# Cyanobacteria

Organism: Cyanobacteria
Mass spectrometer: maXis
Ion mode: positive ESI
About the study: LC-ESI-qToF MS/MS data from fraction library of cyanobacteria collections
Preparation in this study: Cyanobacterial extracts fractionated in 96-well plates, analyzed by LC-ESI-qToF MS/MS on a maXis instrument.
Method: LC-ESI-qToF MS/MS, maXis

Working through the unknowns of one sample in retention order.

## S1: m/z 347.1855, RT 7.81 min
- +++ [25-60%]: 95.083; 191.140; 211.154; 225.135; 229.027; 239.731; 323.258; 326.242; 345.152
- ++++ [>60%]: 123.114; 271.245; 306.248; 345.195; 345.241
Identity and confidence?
Ion formula probably C18H28NaO5+. May be an in-source fragment.

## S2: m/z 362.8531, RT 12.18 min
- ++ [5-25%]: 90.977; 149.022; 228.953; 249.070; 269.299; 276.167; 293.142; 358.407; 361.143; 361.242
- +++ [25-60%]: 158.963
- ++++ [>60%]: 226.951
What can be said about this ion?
Likely inorganic or metal-containing ion.

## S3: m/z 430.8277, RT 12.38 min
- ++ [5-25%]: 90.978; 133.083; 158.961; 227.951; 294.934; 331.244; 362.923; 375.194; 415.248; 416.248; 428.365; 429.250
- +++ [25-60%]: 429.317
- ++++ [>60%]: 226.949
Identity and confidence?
Likely inorganic or metal-containing ion. A better scan would help confirm this.

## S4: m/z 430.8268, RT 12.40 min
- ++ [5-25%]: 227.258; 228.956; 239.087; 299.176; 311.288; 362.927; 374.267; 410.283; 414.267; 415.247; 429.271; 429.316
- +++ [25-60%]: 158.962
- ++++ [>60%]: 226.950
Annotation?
Likely inorganic or metal-containing ion. A better scan would help confirm this.
